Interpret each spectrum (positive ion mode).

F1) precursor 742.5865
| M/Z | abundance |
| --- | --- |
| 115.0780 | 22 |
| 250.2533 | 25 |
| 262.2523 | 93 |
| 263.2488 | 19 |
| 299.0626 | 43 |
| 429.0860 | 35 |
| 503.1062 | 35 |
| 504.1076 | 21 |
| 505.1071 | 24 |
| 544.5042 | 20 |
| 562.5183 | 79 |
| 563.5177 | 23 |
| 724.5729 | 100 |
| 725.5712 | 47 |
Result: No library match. No confident formula. Precursor loses H2O to 724.5729. Eluted at 530 s.

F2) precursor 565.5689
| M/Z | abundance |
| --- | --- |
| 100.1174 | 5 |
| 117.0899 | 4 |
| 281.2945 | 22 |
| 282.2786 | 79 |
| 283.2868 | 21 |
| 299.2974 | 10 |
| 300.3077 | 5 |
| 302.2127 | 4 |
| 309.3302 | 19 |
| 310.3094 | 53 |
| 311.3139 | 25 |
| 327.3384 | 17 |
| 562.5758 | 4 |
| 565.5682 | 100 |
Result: Likely N-[2-(hexadecanoylamino)ethyl]octadecanamide, CCCCCCCCCCCCCCCCCC(=O)NCCNC(=O)CCCCCCCCCCCCCCC or a close isomer (C36H72N2O2, [M+H]+). Class: Fatty Acyls. A better scan would help confirm this. Eluted at 524 s.
Fragment ions: 117.0899 C6H13O2+; 281.2945 C18H37N2+; 282.2786 C18H36NO+; 310.3094 C20H40NO+; 565.5682 C36H73N2O2+ precursor
Ranked candidates for C36H72N2O2 [M+H]+: N-[2-(hexadecanoylamino)ethyl]octadecanamide, CCCCCCCCCCCCCCCCCC(=O)NCCNC(=O)CCCCCCCCCCCCCCC (0.71); not listed (0.29)

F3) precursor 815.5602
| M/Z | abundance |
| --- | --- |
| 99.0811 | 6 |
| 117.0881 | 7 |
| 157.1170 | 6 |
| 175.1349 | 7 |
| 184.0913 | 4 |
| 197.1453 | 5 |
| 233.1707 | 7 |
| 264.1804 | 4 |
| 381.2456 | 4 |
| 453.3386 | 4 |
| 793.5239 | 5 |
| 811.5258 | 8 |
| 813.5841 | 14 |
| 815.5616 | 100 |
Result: Best ion formula, uncertain: C42H82NNaO10P+. The selected precursor is its M+1 isotope peak. Eluted at 506 s.

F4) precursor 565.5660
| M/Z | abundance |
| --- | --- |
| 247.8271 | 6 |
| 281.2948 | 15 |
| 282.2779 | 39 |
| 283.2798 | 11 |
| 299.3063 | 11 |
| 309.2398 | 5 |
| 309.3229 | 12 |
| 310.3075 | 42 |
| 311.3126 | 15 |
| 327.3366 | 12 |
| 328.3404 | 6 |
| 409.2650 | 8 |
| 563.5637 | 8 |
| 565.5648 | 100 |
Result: C36H73N2O2+; most likely C36H72N2O2 as [M+H]+. No structure assigned. Eluted at 523 s.

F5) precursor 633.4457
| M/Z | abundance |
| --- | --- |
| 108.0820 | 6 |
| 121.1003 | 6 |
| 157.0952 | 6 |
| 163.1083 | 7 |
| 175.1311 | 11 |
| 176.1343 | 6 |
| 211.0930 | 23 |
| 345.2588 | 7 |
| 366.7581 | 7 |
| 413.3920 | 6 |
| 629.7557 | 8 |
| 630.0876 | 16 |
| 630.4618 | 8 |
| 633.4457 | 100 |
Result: Best ion formula, uncertain: C39H62NaO5+. Another ion of the same compound would help confirm this. Eluted at 512 s.

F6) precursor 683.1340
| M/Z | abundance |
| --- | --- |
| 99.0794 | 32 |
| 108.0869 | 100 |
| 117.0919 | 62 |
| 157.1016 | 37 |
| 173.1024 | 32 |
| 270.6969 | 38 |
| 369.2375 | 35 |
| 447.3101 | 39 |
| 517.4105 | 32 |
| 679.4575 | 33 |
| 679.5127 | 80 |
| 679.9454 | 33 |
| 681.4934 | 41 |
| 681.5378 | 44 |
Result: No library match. No confident formula. Fragments with one fitting formula: 173.1024 C6H13N4O2+. Eluted at 522 s.

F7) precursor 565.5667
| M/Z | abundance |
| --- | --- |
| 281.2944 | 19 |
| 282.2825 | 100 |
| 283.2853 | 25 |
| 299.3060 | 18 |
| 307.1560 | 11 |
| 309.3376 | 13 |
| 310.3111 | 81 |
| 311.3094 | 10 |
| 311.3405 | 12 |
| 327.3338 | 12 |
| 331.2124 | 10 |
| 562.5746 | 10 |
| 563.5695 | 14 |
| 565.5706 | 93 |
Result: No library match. No confident formula. Eluted at 522 s.

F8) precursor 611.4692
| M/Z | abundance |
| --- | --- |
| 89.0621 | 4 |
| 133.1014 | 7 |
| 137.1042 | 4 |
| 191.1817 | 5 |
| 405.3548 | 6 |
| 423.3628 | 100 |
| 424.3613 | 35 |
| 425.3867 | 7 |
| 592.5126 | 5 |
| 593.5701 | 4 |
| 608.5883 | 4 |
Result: Best ion formula, uncertain: C39H63O5+. A better scan would help confirm this. Eluted at 513 s.

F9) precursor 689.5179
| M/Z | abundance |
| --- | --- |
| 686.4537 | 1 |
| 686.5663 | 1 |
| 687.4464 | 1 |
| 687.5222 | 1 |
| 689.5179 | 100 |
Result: Best ion formula, uncertain: C36H74NaO10+. Another ion of the same compound would help confirm this. Eluted at 494 s.

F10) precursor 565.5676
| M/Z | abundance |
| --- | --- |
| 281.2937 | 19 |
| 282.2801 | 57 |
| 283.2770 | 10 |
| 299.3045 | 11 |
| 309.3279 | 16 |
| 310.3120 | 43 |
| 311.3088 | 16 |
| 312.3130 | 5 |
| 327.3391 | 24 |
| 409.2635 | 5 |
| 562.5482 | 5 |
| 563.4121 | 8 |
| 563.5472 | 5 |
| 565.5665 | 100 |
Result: Ion formula C36H73N2O2+; adduct and structure open. A better scan would help confirm this. Eluted at 523 s.

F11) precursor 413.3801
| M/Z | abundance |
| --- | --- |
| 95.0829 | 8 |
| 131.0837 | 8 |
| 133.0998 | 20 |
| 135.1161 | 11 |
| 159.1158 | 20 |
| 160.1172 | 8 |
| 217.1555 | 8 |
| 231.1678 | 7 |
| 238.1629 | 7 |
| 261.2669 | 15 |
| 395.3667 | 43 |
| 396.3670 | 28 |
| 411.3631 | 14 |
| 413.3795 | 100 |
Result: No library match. No confident formula. Fragments with one fitting formula: 159.1158 C12H15+, 135.1161 C10H15+. Eluted at 495 s.

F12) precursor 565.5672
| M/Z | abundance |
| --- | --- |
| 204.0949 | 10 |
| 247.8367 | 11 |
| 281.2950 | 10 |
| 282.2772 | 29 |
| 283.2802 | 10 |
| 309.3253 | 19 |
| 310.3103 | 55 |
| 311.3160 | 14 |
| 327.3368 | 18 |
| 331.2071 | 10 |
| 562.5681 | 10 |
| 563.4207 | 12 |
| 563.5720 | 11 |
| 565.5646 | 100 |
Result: Ion formula C36H73N2O2+; adduct and structure open. A better scan would help confirm this. Eluted at 520 s.

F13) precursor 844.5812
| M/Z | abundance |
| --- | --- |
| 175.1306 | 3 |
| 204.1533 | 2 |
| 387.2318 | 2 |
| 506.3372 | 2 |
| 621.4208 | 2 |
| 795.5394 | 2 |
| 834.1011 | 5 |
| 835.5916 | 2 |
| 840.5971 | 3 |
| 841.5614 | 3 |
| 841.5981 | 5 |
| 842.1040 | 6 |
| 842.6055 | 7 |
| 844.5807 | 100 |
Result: Best ion formula, uncertain: C47H84NNaO8P+. Another ion of the same compound would help confirm this. Eluted at 518 s.

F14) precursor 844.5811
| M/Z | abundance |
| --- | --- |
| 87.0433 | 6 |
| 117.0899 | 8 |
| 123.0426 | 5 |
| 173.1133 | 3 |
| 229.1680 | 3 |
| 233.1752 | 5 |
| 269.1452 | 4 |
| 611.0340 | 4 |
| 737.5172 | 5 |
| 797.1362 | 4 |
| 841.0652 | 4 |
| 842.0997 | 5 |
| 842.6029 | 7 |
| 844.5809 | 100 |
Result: Best ion formula, uncertain: C47H84NNaO8P+. Another ion of the same compound would help confirm this. Eluted at 517 s.

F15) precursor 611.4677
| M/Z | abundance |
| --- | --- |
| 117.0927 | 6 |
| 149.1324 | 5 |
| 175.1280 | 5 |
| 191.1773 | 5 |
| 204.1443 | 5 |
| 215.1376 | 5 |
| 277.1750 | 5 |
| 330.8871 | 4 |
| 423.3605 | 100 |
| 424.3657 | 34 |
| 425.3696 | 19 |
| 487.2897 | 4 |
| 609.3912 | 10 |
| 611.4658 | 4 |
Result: C39H63O5+; most likely C39H62O5 as [M+H]+. No structure assigned. Class: Prenol lipids. A better scan would help confirm this. Eluted at 511 s.
Fragment ions: 149.1324 C11H17+; 423.3605 C30H47O+ (C9H16O4 lost); 611.4658 C39H63O5+ precursor
